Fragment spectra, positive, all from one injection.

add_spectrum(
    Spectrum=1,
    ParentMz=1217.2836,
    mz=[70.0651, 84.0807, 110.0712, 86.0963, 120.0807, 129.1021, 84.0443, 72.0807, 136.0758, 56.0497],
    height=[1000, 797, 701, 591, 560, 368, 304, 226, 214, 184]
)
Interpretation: Small ions: 136.0758 C8H10NO+, 129.1021 C6H13N2O+, 120.0807 C8H10N+, 110.0712 C5H8N3+, 86.0963 C5H12N+, 84.0807 C5H10N+, 84.0443 C4H6NO+, 72.0807 C4H10N+, 70.0651 C4H8N+, 56.0497 C3H6N+. Often a marker: 136.0758 (tyrosine immonium), 120.0807 (phenylalanine immonium), 110.0712 (histidine immonium); isomers are possible. Retention time: 4.7 min.

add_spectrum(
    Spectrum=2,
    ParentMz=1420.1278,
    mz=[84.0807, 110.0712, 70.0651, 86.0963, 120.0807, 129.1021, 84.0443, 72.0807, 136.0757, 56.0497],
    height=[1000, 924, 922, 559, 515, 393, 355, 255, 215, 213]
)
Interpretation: Small ions: 136.0757 C8H10NO+, 129.1021 C6H13N2O+, 120.0807 C8H10N+, 110.0712 C5H8N3+, 86.0963 C5H12N+, 84.0807 C5H10N+, 84.0443 C4H6NO+, 72.0807 C4H10N+, 70.0651 C4H8N+, 56.0497 C3H6N+. Often a marker: 136.0757 (tyrosine immonium), 120.0807 (phenylalanine immonium), 110.0712 (histidine immonium); isomers are possible. Retention time: 4.7 min.

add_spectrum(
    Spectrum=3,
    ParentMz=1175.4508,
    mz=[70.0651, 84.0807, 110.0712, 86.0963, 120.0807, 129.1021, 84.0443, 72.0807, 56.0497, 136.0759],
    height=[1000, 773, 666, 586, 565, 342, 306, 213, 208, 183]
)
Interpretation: Small ions: 136.0759 C8H10NO+, 129.1021 C6H13N2O+, 120.0807 C8H10N+, 110.0712 C5H8N3+, 86.0963 C5H12N+, 84.0807 C5H10N+, 84.0443 C4H6NO+, 72.0807 C4H10N+, 70.0651 C4H8N+, 56.0497 C3H6N+. Often a marker: 136.0759 (tyrosine immonium), 120.0807 (phenylalanine immonium), 110.0712 (histidine immonium); isomers are possible. Retention time: 4.7 min.

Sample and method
Species: Mus musculus
MS platform: Q Exactive
Study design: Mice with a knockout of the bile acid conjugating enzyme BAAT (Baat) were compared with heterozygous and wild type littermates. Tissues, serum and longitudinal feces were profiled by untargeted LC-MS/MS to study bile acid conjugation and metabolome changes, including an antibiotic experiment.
Run details: material: ileum; extract: 70% methanol
Dataset: BAAT knockout mouse metabolome
